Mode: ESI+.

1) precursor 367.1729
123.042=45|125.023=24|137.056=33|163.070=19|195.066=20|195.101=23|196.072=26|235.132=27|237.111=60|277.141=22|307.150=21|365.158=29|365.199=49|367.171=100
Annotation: Precursor loses C2H4O2 to 307.150, C5H8O4 to 235.132. No confident formula. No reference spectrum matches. RT 833 s.

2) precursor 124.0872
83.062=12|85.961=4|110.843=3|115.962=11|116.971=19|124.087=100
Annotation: Tentative composition C6H10N3+. This scan alone may not settle the call. RT 831 s.

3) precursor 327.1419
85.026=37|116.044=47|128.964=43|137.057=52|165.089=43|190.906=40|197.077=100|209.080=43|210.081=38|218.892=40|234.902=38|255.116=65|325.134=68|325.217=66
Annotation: Precursor loses C6H10O5 to 165.089. No confident formula. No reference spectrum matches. RT 830 s.

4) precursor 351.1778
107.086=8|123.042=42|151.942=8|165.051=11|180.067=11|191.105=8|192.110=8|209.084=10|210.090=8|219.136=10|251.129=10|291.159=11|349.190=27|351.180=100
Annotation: Precursor loses C5H8O4 to 219.136. Small ions: 107.086 C8H11+. No confident formula. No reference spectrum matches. RT 835 s.

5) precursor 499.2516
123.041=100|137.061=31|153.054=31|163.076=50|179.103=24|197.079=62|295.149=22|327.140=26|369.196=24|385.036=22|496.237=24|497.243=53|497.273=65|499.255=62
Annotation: No confident formula. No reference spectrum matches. RT 831 s.

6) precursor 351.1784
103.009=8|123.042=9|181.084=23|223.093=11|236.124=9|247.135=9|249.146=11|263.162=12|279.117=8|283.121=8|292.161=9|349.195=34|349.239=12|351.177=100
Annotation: Tentative composition C17H28NaO6+. The call may need more than this one scan. RT 834 s.

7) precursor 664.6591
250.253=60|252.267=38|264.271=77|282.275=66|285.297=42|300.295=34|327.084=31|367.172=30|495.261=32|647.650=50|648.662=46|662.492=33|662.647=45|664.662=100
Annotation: Tentative composition C43H86NO3+. Much of the strong signal is not assigned to this ion. RT 834 s.

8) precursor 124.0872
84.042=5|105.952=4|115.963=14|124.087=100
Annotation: Tentative composition C6H10N3+. This scan alone may not settle the call. RT 829 s.

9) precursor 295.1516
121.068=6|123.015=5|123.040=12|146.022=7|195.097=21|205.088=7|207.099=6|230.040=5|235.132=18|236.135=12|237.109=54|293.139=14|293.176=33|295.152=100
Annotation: Tentative composition C14H24NaO5+. RT 831 s.

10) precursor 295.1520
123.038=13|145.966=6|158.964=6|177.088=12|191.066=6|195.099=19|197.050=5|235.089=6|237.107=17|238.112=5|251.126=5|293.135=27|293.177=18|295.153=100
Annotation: Tentative composition C14H24NaO5+. RT 832 s.

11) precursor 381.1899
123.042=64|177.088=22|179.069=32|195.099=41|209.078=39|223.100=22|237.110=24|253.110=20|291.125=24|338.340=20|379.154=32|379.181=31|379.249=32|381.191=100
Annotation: Tentative composition C20H29O7+. This scan alone may not settle the call. Much of the strong signal is not assigned to this ion. RT 832 s.

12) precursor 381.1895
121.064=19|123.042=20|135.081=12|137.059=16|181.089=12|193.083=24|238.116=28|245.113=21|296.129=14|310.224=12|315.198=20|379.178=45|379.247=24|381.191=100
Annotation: Tentative composition C20H29O7+. This scan alone may not settle the call. RT 830 s.

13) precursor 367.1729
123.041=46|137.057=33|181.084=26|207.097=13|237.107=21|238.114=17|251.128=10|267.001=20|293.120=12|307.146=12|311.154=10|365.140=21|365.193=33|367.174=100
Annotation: Tentative composition C19H27O7+. This scan alone may not settle the call. Much of the strong signal is not assigned to this ion. RT 832 s.

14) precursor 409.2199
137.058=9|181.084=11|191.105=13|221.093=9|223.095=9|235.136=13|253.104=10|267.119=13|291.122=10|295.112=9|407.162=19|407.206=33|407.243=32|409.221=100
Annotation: Tentative composition C20H34NaO7+. RT 828 s.

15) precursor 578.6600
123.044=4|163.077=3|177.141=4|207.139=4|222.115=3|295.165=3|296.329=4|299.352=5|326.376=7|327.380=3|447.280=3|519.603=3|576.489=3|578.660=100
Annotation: Tentative composition C40H84N+. RT 829 s.

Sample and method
Organism: Citrus sinensis
Instrument: maXis 4G
Preparation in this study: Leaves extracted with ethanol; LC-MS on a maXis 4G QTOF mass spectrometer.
Material: leaf
Method: maXis 4G LC-MS
Extract: ethanol
Project: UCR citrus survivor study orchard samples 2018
